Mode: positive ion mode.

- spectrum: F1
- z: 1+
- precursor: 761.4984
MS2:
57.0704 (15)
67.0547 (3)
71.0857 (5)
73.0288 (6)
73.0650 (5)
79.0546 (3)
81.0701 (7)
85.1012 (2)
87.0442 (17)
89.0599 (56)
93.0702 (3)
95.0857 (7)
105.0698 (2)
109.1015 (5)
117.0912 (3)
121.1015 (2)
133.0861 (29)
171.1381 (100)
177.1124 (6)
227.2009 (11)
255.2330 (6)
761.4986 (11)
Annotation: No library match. Formula: undetermined. Fragments with one fitting formula: 171.1381 C10H19O2+, 109.1015 C8H13+, 95.0857 C7H11+, 89.0599 C4H9O2+, 87.0442 C4H7O2+, 81.0701 C6H9+, 73.0650 C4H9O+, 73.0288 C3H5O2+, 71.0857 C5H11+, 57.0704 C4H9+. Often a marker: 89.0599 (polyethylene glycol unit); isomers are possible. RT = 8.6 min

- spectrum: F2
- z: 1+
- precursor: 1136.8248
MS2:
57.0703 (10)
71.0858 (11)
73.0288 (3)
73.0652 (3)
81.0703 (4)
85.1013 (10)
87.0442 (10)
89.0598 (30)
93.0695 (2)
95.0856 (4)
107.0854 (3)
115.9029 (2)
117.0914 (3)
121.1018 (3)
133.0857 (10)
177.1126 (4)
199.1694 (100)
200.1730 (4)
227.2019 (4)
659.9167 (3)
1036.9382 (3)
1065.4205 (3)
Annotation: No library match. Formula: undetermined. Fragments with one fitting formula: 89.0598 C4H9O2+, 87.0442 C4H7O2+, 85.1013 C6H13+, 71.0858 C5H11+, 57.0703 C4H9+. Often a marker: 89.0598 (polyethylene glycol unit); isomers are possible. RT = 9.0 min

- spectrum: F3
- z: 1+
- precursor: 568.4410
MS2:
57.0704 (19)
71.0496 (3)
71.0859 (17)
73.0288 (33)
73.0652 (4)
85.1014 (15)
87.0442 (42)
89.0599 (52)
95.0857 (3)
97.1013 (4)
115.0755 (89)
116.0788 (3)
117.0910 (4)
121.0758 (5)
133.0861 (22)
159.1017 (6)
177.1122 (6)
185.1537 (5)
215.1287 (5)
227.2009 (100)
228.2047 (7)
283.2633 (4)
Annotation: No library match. Ranked ion formulas (unconfirmed): C29H62NO9+, score 0.77. If right, neutral C29H58O9, [M+NH4]+. Assuming C29H62NO9+: main product ions: 227.2009 C14H27O2+, 215.1287 C11H19O4+, 185.1537 C11H21O2+, 159.1017 C8H15O3+, 117.0910 C6H13O2+, 115.0755 C6H11O2+, 89.0599 C4H9O2+, 87.0442 C4H7O2+, 85.1014 C6H13+, 73.0288 C3H5O2+, 71.0859 C5H11+, 57.0704 C4H9+. RT = 7.4 min

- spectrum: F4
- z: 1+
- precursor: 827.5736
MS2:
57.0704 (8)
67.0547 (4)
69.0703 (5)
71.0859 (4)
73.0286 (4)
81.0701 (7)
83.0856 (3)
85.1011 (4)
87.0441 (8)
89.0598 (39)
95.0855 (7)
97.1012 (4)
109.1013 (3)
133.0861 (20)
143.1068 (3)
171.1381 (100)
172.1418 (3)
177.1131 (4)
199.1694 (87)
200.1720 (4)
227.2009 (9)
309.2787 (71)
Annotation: Ion formula probably C42H83O15+. This ion alone may not settle the call. Estimated probability 0.57. RT = 8.2 min.
Fragment ions: 309.2787 = C20H37O2+ | 227.2009 = C14H27O2+ | 199.1694 = C12H23O2+ | 171.1381 = C10H19O2+ | 97.1012 = C7H13+ | 95.0855 = C7H11+ | 89.0598 = C4H9O2+ | 87.0441 = C4H7O2+ | 81.0701 = C6H9+ | 71.0859 = C5H11+ | 69.0703 = C5H9+ | 67.0547 = C5H7+ | 57.0704 = C4H9+

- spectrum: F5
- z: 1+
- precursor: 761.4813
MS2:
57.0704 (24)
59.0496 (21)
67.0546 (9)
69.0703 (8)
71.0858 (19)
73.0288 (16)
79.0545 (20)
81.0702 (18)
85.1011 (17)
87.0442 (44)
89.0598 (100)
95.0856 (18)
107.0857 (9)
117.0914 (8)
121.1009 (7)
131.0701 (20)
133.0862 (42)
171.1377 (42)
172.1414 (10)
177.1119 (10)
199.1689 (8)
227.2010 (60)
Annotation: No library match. Formula: undetermined. Fragments with one fitting formula: 131.0701 C6H11O3+, 121.1009 C9H13+, 117.0914 C6H13O2+, 107.0857 C8H11+, 95.0856 C7H11+, 89.0598 C4H9O2+, 87.0442 C4H7O2+, 85.1011 C6H13+, 81.0702 C6H9+, 79.0545 C6H7+, 73.0288 C3H5O2+, 71.0858 C5H11+, 69.0703 C5H9+, 67.0546 C5H7+, 59.0496 C3H7O+, 57.0704 C4H9+. Often a marker: 89.0598 (polyethylene glycol unit); isomers are possible. RT = 8.9 min

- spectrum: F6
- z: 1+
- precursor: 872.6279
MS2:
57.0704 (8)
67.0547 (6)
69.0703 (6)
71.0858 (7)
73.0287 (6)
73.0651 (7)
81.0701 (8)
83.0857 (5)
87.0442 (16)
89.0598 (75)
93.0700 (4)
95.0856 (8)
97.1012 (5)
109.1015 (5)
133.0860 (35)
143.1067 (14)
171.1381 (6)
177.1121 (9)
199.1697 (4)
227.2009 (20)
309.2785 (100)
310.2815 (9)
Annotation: Ion C44H90NO15+, likely [M+NH4]+ of C44H86O15; structure open. Estimated probability 0.71. RT = 8.2 min.
Fragment ions: 309.2785 = C20H37O2+ | 227.2009 = C14H27O2+ | 199.1697 = C12H23O2+ | 171.1381 = C10H19O2+ | 143.1067 = C8H15O2+ | 109.1015 = C8H13+ | 97.1012 = C7H13+ | 95.0856 = C7H11+ | 89.0598 = C4H9O2+ | 87.0442 = C4H7O2+ | 83.0857 = C6H11+ | 81.0701 = C6H9+ | 73.0651 = C4H9O+ | 73.0287 = C3H5O2+ | 71.0858 = C5H11+ | 69.0703 = C5H9+ | 67.0547 = C5H7+ | 57.0704 = C4H9+
Structure candidates for C44H86O15 [M+NH4]+, most likely first: CCCCCCCCC=CCCCCCCCC(=O)OCCOCCOCCOCCOCCOCCOCCOCCOCCOCCOCCOCCOCCO (in silico) 0.19 | none of these 0.81

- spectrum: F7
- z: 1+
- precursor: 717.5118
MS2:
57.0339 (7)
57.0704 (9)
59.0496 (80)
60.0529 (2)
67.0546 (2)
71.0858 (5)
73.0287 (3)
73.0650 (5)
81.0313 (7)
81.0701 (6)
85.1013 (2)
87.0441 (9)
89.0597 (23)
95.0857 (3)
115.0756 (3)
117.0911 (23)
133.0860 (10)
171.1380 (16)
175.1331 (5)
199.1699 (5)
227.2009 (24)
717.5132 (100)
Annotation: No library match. Formula: undetermined. Fragments with one fitting formula: 171.1380 C10H19O2+, 117.0911 C6H13O2+, 89.0597 C4H9O2+, 87.0441 C4H7O2+, 81.0701 C6H9+, 73.0650 C4H9O+, 71.0858 C5H11+, 59.0496 C3H7O+, 57.0704 C4H9+, 57.0339 C3H5O+. Often a marker: 89.0597 (polyethylene glycol unit); isomers are possible. RT = 8.9 min

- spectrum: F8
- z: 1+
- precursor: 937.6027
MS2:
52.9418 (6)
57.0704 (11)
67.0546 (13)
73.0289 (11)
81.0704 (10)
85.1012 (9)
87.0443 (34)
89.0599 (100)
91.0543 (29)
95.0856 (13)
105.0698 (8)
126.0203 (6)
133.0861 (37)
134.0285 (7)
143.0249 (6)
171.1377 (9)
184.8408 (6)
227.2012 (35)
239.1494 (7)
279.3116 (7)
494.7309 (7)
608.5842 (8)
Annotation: Ion C46H90NaO17+, likely [M+Na]+ of C46H90O17; structure open. This ion alone may not settle the call. Estimated probability 0.88. RT = 8.7 min.
Fragment ions: 239.1494 = C10H23O6+ | 227.2012 = C14H27O2+ | 171.1377 = C10H19O2+ | 105.0698 = C8H9+ | 95.0856 = C7H11+ | 91.0543 = C7H7+ | 89.0599 = C4H9O2+ | 87.0443 = C4H7O2+ | 85.1012 = C6H13+ | 81.0704 = C6H9+ | 73.0289 = C3H5O2+ | 67.0546 = C5H7+ | 57.0704 = C4H9+

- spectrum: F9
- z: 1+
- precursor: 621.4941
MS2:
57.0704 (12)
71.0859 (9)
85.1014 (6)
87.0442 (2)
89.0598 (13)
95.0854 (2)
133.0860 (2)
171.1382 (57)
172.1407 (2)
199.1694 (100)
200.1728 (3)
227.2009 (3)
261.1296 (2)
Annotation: Ion formula probably C34H69O9+. A better scan would help confirm this. Estimated probability 0.72. RT = 9.3 min.
Fragment ions: 199.1694 = C12H23O2+ | 171.1382 = C10H19O2+ | 85.1014 = C6H13+ | 71.0859 = C5H11+ | 57.0704 = C4H9+
Structure candidates for C34H68O9 [M+H]+, most likely first: CCCCCCCCCCCCCCCCCCCC(=O)OCCOCCOCCOCCOCCOCCOCCO (in silico) 0.12 | none of these 0.88

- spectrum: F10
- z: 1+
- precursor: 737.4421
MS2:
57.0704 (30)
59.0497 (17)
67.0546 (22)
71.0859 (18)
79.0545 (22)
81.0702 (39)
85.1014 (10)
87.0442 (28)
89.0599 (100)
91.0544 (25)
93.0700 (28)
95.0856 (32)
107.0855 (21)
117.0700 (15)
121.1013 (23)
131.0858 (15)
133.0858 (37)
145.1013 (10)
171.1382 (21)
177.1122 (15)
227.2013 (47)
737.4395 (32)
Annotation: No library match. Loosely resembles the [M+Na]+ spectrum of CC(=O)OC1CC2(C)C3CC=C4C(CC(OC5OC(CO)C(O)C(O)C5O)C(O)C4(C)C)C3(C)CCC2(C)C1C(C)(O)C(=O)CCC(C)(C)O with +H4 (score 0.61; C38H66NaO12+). Formula: undetermined. Fragments with one fitting formula: 171.1382 C10H19O2+, 145.1013 C11H13+, 131.0858 C10H11+, 121.1013 C9H13+, 117.0700 C9H9+, 107.0855 C8H11+, 95.0856 C7H11+, 93.0700 C7H9+, 91.0544 C7H7+, 89.0599 C4H9O2+, 87.0442 C4H7O2+, 85.1014 C6H13+, 81.0702 C6H9+, 79.0545 C6H7+, 71.0859 C5H11+, 67.0546 C5H7+, 59.0497 C3H7O+, 57.0704 C4H9+. Often a marker: 91.0544 (benzyl or tropylium), 89.0599 (polyethylene glycol unit); isomers are possible. RT = 8.9 min

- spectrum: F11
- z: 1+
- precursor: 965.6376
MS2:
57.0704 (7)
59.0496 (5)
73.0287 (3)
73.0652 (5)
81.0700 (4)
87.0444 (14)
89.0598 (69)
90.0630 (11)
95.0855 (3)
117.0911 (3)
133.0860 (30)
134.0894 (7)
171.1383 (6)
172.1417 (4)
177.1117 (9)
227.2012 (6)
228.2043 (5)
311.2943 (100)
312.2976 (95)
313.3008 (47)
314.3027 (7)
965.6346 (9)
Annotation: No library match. Formula: undetermined. Fragments with one fitting formula: 171.1383 C10H19O2+, 89.0598 C4H9O2+, 87.0444 C4H7O2+, 59.0496 C3H7O+, 57.0704 C4H9+. Often a marker: 89.0598 (polyethylene glycol unit); isomers are possible. RT = 8.6 min

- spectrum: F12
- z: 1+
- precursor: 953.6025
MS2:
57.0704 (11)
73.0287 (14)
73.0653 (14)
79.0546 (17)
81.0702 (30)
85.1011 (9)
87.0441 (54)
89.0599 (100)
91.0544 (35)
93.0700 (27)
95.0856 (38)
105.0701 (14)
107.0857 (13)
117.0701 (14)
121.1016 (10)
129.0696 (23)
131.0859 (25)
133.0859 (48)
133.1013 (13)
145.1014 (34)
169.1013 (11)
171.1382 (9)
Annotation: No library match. Formula: undetermined. Fragments with one fitting formula: 171.1382 C10H19O2+, 169.1013 C13H13+, 145.1014 C11H13+, 131.0859 C10H11+, 129.0696 C10H9+, 121.1016 C9H13+, 117.0701 C9H9+, 107.0857 C8H11+, 105.0701 C8H9+, 95.0856 C7H11+, 93.0700 C7H9+, 91.0544 C7H7+, 89.0599 C4H9O2+, 87.0441 C4H7O2+, 85.1011 C6H13+, 81.0702 C6H9+, 79.0546 C6H7+, 73.0653 C4H9O+, 73.0287 C3H5O2+, 57.0704 C4H9+. Often a marker: 91.0544 (benzyl or tropylium), 89.0599 (polyethylene glycol unit); isomers are possible. RT = 7.5 min

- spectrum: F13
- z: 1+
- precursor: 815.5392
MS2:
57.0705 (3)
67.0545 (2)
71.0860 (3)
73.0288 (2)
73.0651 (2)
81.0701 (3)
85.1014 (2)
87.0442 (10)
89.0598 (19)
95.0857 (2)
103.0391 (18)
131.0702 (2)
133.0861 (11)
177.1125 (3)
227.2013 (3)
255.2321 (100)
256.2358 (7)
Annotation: Ion formula probably C40H79O16+. Estimated probability 0.65. RT = 7.4 min.
Fragment ions: 255.2321 = C16H31O2+ | 103.0391 = C4H7O3+ | 89.0598 = C4H9O2+ | 87.0442 = C4H7O2+

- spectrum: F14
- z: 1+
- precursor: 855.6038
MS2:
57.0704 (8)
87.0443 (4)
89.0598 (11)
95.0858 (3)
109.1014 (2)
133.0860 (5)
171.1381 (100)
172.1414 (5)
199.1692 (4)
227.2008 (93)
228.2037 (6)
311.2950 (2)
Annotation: [M+H]+ of C44H86O15; probably CCCCCCCCCCCC(=O)OCCOCCOCCOCCOCCOCCOCCOCCOCCOCCOCCOCCOC(=O)CCCCCCC or a near isomer. Estimated probability 0.72. RT = 8.7 min.
Fragment ions: 227.2008 = C14H27O2+ | 199.1692 = C12H23O2+ | 171.1381 = C10H19O2+ | 89.0598 = C4H9O2+ | 57.0704 = C4H9+
Structure candidates for C44H86O15 [M+H]+, most likely first: CCCCCCCCCCCC(=O)OCCOCCOCCOCCOCCOCCOCCOCCOCCOCCOCCOCCOC(=O)CCCCCCC 0.72 | CCCCCCCCCCCC(=O)OCCOCCOCCOCCOCCOCCOCCOCCOCCOCCOCCOCCOC(=O)C(CC)CCCC 0.05 | none of these 0.23

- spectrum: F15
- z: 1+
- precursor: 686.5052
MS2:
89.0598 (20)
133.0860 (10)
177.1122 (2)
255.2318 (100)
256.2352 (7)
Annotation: [M+NH4]+ of C34H68O12; a weak lead is CCCCCCCCCCCCCC(=O)OCCOCCOCCOCCOCCOCCOCCOCCOCCOCCO or something close to it. Class: Fatty Acyls. Estimated probability 0.52. RT = 7.4 min.
Fragment ions: 255.2318 = C16H31O2+ | 89.0598 = C4H9O2+
Structure candidates for C34H68O12 [M+NH4]+, most likely first: CCCCCCCCCCCCCC(=O)OCCOCCOCCOCCOCCOCCOCCOCCOCCOCCO 0.37 | none of these 0.63

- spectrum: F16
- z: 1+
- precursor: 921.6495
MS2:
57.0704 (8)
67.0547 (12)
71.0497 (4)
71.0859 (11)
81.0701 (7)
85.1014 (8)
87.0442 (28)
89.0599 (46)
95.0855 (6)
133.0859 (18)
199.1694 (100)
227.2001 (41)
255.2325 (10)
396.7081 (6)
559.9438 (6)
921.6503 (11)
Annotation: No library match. Formula: undetermined. Fragments with one fitting formula: 95.0855 C7H11+, 89.0599 C4H9O2+, 87.0442 C4H7O2+, 85.1014 C6H13+, 81.0701 C6H9+, 71.0859 C5H11+, 67.0547 C5H7+, 57.0704 C4H9+. Often a marker: 89.0599 (polyethylene glycol unit); isomers are possible. RT = 9.2 min

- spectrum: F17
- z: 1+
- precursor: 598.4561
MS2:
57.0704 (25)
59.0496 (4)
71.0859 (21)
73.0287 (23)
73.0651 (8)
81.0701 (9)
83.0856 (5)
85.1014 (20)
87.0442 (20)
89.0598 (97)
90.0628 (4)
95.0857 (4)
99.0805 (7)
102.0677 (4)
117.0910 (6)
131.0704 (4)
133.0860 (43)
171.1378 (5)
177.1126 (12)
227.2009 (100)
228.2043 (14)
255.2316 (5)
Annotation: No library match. Formula: undetermined. Fragments with one fitting formula: 117.0910 C6H13O2+, 99.0805 C6H11O+, 89.0598 C4H9O2+, 87.0442 C4H7O2+, 85.1014 C6H13+, 81.0701 C6H9+, 73.0651 C4H9O+, 73.0287 C3H5O2+, 71.0859 C5H11+, 57.0704 C4H9+. Often a marker: 89.0598 (polyethylene glycol unit); isomers are possible. RT = 7.2 min

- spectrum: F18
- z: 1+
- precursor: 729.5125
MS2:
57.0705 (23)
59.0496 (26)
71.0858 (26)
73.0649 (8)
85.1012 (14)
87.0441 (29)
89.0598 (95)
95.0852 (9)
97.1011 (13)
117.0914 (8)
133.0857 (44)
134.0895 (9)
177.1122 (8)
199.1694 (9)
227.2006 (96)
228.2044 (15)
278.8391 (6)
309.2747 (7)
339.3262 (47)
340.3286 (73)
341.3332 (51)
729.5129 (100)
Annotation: Ion C38H74NaO11+, likely [M+Na]+ of C38H74O11; structure open. Class: Glycerolipids. This ion alone may not settle the call. Estimated probability 0.90. RT = 9.3 min.
Fragment ions: 729.5129 = precursor | 339.3262 = C22H43O2+ | 227.2006 = C14H27O2+ | 199.1694 = C12H23O2+ | 117.0914 = C6H13O2+ | 97.1011 = C7H13+ | 95.0852 = C7H11+ | 87.0441 = C4H7O2+ | 85.1012 = C6H13+ | 73.0649 = C4H9O+ | 71.0858 = C5H11+ | 59.0496 = C3H7O+ | 57.0705 = C4H9+

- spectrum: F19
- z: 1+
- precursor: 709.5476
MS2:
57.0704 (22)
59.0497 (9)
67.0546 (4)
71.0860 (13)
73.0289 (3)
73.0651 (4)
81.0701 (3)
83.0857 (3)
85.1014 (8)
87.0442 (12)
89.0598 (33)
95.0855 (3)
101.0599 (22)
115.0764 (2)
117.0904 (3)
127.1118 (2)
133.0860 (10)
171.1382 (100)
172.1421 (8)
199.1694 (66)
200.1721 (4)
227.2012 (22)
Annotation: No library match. Ranked ion formulas (unconfirmed): C37H78N2O8P+, score 0.18. Fragments with one fitting formula: 171.1382 C10H19O2+, 101.0599 C5H9O2+, 89.0598 C4H9O2+, 87.0442 C4H7O2+, 85.1014 C6H13+, 71.0860 C5H11+, 59.0497 C3H7O+, 57.0704 C4H9+. Often a marker: 89.0598 (polyethylene glycol unit); isomers are possible. RT = 9.2 min

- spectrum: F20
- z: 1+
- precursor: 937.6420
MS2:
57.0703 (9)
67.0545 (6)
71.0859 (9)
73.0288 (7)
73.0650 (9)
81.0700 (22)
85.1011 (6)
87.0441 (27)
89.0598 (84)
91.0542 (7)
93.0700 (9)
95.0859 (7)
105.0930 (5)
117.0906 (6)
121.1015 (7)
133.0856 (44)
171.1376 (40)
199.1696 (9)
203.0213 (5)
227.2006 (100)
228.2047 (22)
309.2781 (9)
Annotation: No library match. Formula: undetermined. Fragments with one fitting formula: 121.1015 C9H13+, 95.0859 C7H11+, 93.0700 C7H9+, 91.0542 C7H7+, 89.0598 C4H9O2+, 87.0441 C4H7O2+, 85.1011 C6H13+, 81.0700 C6H9+, 73.0650 C4H9O+, 73.0288 C3H5O2+, 71.0859 C5H11+, 67.0545 C5H7+, 57.0703 C4H9+. Often a marker: 89.0598 (polyethylene glycol unit); isomers are possible. RT = 8.7 min

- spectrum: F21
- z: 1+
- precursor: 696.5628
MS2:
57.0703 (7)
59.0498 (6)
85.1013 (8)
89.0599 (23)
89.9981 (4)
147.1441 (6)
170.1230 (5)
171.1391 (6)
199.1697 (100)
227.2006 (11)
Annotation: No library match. Ranked ion formulas (unconfirmed): C37H78NO10+, score 0.38. Fragments with one fitting formula: 89.0599 C4H9O2+, 85.1013 C6H13+, 59.0498 C3H7O+, 57.0703 C4H9+. Often a marker: 89.0599 (polyethylene glycol unit); isomers are possible. RT = 9.4 min

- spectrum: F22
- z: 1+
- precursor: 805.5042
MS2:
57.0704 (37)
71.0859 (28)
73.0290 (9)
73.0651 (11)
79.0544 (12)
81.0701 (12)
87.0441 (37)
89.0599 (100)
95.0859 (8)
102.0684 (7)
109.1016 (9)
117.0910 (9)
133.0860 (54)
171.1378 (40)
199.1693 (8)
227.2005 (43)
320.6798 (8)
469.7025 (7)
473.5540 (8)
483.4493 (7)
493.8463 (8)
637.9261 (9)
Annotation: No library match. Formula: undetermined. Fragments with one fitting formula: 171.1378 C10H19O2+, 117.0910 C6H13O2+, 109.1016 C8H13+, 95.0859 C7H11+, 89.0599 C4H9O2+, 87.0441 C4H7O2+, 81.0701 C6H9+, 79.0544 C6H7+, 73.0651 C4H9O+, 73.0290 C3H5O2+, 71.0859 C5H11+, 57.0704 C4H9+. Often a marker: 89.0599 (polyethylene glycol unit); isomers are possible. RT = 8.8 min

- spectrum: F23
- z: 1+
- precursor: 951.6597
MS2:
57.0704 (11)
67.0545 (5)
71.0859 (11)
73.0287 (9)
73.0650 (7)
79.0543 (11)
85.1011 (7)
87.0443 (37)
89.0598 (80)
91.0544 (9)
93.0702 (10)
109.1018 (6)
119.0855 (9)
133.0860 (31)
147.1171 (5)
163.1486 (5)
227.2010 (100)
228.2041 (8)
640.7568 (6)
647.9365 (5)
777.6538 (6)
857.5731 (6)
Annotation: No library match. Formula: undetermined. Fragments with one fitting formula: 163.1486 C12H19+, 147.1171 C11H15+, 119.0855 C9H11+, 109.1018 C8H13+, 93.0702 C7H9+, 91.0544 C7H7+, 89.0598 C4H9O2+, 87.0443 C4H7O2+, 85.1011 C6H13+, 79.0543 C6H7+, 73.0650 C4H9O+, 73.0287 C3H5O2+, 71.0859 C5H11+, 67.0545 C5H7+, 57.0704 C4H9+. Often a marker: 89.0598 (polyethylene glycol unit); isomers are possible. RT = 9.0 min

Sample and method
Organism or sample type: Homo sapiens
Acquired on: Q Exactive
Swab type: S1
Material: feces
Extract: 50% methanol
Method: C18 RP-UHPLC Q Exactive positive
Project: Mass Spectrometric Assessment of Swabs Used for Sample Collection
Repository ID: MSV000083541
